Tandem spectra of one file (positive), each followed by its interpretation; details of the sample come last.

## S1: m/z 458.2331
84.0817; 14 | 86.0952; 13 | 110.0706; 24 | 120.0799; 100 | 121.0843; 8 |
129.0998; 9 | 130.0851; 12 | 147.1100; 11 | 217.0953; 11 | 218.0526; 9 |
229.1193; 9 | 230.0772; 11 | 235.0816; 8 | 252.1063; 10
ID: Small ions: 120.0799 C8H10N+, 110.0706 C5H8N3+, 86.0952 C5H12N+. Possible markers: 120.0799 (phenylalanine immonium), 110.0706 (histidine immonium). Eluted at 3.2 min.

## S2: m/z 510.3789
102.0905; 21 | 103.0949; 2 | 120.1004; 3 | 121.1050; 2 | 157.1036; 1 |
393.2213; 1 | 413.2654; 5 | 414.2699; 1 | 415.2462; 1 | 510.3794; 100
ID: Small ions: 120.1004 C5H14NO2+. Candidate ion formulas, none certain: C29H52NO6+ 0.40. Eluted at 4.5 min.

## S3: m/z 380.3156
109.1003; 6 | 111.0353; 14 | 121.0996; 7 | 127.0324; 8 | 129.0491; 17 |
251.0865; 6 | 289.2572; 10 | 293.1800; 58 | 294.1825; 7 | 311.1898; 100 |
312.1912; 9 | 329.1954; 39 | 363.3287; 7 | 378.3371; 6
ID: Tentative composition C23H42NO3+. Some main peaks are unassigned, so the spectrum may be mixed. Eluted at 7.9 min.

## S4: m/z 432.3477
80.9467; 5 | 90.9764; 32 | 104.0589; 5 | 120.0800; 100 C8H10N+ | 121.0830; 10 |
138.9887; 5 | 149.0617; 7 | 158.9642; 30 | 163.0150; 7 | 166.0856; 30 C9H12NO2+ |
167.0832; 5 | 184.8888; 9 | 194.9966; 6 | 226.9517; 10
ID: Likely N-Stearoyl phenylalanine, CCCCCCCCCCCCCCCCCC(=O)NC(Cc1ccccc1)C(=O)O or a close isomer (C27H45NO3, [M+H]+). Class: Carboxylic acids and derivatives. This scan alone may not settle the call. Eluted at 8.9 min.
Chance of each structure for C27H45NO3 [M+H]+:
  N-Stearoyl phenylalanine, CCCCCCCCCCCCCCCCCC(=O)NC(Cc1ccccc1)C(=O)O 72%
  other 28%

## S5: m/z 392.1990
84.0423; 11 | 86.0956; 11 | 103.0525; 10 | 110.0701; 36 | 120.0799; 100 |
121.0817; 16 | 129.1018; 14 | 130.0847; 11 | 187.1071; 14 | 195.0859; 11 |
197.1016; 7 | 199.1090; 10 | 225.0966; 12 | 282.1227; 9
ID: Small ions: 129.1018 C6H13N2O+, 120.0799 C8H10N+, 110.0701 C5H8N3+, 86.0956 C5H12N+. Possible markers: 120.0799 (phenylalanine immonium), 110.0701 (histidine immonium). Eluted at 2.6 min.

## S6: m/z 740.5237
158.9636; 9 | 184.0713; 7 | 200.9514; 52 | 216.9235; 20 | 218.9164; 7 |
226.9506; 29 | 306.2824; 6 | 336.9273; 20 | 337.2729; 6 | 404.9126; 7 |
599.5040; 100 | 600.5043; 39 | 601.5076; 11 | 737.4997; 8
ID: Ion formula C41H75NO8P+; adduct and structure open. Eluted at 10.1 min.

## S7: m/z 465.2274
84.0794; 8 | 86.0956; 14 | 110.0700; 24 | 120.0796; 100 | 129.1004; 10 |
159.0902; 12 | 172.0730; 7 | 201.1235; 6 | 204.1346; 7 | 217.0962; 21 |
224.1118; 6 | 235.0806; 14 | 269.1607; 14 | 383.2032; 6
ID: Small ions: 159.0902 C10H11N2+, 120.0796 C8H10N+, 110.0700 C5H8N3+, 86.0956 C5H12N+. Possible markers: 120.0796 (phenylalanine immonium), 110.0700 (histidine immonium). Eluted at 3.2 min.

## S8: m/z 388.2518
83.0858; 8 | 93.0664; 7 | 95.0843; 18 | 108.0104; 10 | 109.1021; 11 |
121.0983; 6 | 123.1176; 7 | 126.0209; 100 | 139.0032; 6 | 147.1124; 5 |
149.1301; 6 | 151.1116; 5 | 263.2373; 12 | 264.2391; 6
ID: Small ions: 95.0843 C7H11+. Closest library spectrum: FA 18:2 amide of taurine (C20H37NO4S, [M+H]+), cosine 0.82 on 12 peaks; too weak to name it. Eluted at 6.4 min.

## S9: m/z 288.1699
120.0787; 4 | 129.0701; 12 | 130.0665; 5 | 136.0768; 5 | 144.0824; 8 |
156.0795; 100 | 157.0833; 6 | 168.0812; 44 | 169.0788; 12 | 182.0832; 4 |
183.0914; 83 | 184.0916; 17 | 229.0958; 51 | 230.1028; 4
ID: Mass differences fit C3H9N to 229.0958. Small ions: 156.0795 C11H10N+. Eluted at 2.4 min.

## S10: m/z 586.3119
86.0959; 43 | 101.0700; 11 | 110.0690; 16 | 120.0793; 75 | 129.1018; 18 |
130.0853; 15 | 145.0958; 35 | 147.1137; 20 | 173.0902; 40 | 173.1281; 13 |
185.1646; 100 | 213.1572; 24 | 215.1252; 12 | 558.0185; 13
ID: Small ions: 173.0902 C7H13N2O3+, 145.0958 C6H13N2O2+, 129.1018 C6H13N2O+, 120.0793 C8H10N+, 101.0700 C4H9N2O+, 86.0959 C5H12N+. Possible markers: 120.0793 (phenylalanine immonium), 86.0959 (leucine or isoleucine immonium). Eluted at 3.6 min.

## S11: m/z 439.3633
95.0839; 5 | 111.1162; 3 C8H15+ | 112.0853; 10 C5H10N3+ | 115.0845; 4 | 116.0693; 14 C5H10NO2+ |
158.0915; 32 C6H12N3O2+ | 175.1173; 23 C6H15N4O2+ | 266.2866; 8 | 379.3286; 4 C23H43N2O2+ loss of CH4N2O | 380.3150; 15 C23H42NO3+ loss of CH5N3 |
381.3183; 4 | 422.3400; 10 | 437.2021; 4 | 439.3635; 100 C24H47N4O3+ precursor
ID: Probably FA 18:1 amide of arginine, C24H46N4O3, as [M+H]+. Eluted at 6.5 min.

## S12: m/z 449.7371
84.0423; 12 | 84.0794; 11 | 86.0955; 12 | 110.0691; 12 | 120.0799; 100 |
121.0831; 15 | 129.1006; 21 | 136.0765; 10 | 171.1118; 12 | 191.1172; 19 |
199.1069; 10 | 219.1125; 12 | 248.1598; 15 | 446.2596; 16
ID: Small ions: 171.1118 C8H15N2O2+, 120.0799 C8H10N+, 86.0955 C5H12N+. Possible markers: 120.0799 (phenylalanine immonium). Eluted at 3.0 min.

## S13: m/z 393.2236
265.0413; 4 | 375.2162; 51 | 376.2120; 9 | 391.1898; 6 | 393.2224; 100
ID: Tentative composition C20H34NaO6+. This scan alone may not settle the call. Eluted at 4.2 min.

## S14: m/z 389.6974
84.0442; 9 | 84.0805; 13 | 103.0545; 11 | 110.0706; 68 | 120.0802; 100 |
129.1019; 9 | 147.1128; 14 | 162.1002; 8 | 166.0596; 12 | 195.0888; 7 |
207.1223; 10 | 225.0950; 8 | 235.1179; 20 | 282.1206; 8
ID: Small ions: 129.1019 C6H13N2O+, 120.0802 C8H10N+, 110.0706 C5H8N3+, 84.0805 C5H10N+, 84.0442 C4H6NO+. Possible markers: 120.0802 (phenylalanine immonium), 110.0706 (histidine immonium). Eluted at 3.1 min.

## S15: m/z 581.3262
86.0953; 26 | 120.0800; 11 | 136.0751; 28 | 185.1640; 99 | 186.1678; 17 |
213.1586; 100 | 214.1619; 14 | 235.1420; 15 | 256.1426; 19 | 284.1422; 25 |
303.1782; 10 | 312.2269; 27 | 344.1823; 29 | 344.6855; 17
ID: Small ions: 136.0751 C8H10NO+, 120.0800 C8H10N+, 86.0953 C5H12N+. Possible markers: 136.0751 (tyrosine immonium), 86.0953 (leucine or isoleucine immonium). Eluted at 3.6 min.

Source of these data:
Species: Mus musculus
Instrument: maXis
Preparation in this study: Frozen tissue extracted with methanol-water (4:1); reverse phase C18 LC-MS/MS, positive electrospray, maXis II QTOF.
Treatment: gavage of labeled Leu-CA
Extract: methanol-water (4:1)
Sex: female
Latitude and longitude as deposited: 32.88 N, 117.23 W
Material: small intestine
Method: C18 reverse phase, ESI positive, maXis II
Medium: protein restricted
Data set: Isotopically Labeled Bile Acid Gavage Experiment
Tags: bile acids, stable isotope labeling
